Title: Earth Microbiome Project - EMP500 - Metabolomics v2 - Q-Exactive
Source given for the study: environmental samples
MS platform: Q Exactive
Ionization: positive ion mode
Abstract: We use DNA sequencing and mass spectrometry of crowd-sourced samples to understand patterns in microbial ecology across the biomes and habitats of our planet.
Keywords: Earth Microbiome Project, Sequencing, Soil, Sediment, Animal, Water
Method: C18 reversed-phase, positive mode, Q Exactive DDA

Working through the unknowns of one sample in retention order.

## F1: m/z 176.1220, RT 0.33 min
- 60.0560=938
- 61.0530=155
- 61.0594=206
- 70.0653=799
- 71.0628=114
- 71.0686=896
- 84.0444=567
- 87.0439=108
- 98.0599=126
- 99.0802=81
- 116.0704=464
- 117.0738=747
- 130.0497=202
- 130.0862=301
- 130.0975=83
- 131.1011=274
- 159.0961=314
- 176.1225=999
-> Neutral losses: NH3 to 159.0961, CH3NO to 131.1011. [M+H]+ of C6H14N4O2; best candidate, uncertain: Arginine, NC(N)=NCCCC(N)C(=O)O. Likely class: Carboxylic acids and derivatives. What was isolated is the M+1 isotope of that ion.

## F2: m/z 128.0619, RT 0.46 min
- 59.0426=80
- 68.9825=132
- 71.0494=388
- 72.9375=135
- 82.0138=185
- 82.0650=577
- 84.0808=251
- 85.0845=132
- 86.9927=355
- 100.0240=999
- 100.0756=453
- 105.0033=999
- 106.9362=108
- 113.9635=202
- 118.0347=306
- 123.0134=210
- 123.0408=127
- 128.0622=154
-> No confident match or formula.

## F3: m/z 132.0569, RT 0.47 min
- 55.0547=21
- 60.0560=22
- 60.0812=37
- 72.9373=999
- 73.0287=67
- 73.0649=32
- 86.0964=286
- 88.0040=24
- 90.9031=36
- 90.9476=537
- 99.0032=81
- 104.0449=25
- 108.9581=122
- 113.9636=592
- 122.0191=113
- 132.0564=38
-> No annotation.

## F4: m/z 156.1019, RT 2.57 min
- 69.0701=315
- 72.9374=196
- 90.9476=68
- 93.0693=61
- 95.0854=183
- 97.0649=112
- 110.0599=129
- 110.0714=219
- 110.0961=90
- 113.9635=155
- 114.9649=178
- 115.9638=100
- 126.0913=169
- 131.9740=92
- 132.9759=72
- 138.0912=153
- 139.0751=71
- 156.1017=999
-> Neutral losses: H2O to 138.0912, CH2O to 126.0913, CH2O2 to 110.0961, C2H6O to 110.0599. Fragments: 138.0912 C8H12NO+, 126.0913 C7H12NO+, 95.0854 C7H11+, 69.0701 C5H9+. C8H14NO2+; most likely C8H13NO2 as [M+H]+. No structure assigned.

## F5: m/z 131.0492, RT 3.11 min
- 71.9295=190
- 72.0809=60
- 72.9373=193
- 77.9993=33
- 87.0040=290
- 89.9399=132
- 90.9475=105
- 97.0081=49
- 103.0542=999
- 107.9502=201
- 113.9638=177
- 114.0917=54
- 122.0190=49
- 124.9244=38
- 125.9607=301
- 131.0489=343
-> Neutral losses: CO to 103.0542. Likely Cinnamic acid, O=C(O)C=Cc1ccccc1 or a close isomer (C9H8O2, [M+H-H2O]+). Some main peaks are unassigned, so the spectrum may be mixed.

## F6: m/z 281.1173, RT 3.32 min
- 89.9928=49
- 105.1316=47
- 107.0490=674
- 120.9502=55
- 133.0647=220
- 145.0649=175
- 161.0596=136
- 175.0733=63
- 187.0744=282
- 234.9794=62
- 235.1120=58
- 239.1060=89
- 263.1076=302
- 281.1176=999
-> Neutral losses: H2O to 263.1076, C2H2O to 239.1060. The ion is C18H17O3+.
Chance of each structure: Enterolactone, O=C1OCC(Cc2cccc(O)c2)C1Cc1cccc(O)c1 as [M+H-H2O]+ (0.24) | O=CC(=Cc1ccc(O)cc1)CC=Cc1ccc(O)cc1 as [M+H]+ (0.09) | none of these (0.67)

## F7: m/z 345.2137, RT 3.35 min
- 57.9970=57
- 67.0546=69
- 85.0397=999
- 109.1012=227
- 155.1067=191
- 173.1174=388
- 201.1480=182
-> By mass alone: 173.1174 C9H17O3+, 155.1067 C9H15O2+, 109.1012 C8H13+, 85.0397 C3H5N2O+, 67.0546 C5H7+.

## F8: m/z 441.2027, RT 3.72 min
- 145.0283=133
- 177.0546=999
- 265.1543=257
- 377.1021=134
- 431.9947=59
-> Tentatively Diferuloyl putrescine, COc1cc(C=CC(=O)NCCCCNC(=O)C=Cc2ccc(O)c(OC)c2)ccc1O or a related isomer (C24H28N2O6, [M+H]+). Likely class: Cinnamic acids and derivatives.
Chance of each structure for C24H28N2O6 [M+H]+: Diferuloyl putrescine, COc1cc(C=CC(=O)NCCCCNC(=O)C=Cc2ccc(O)c(OC)c2)ccc1O (0.46) | COc1ccc(C=CC(=O)NCCCCNC(=O)C=Cc2ccc(OC)c(O)c2)cc1O (0.09) | none of these (0.45)
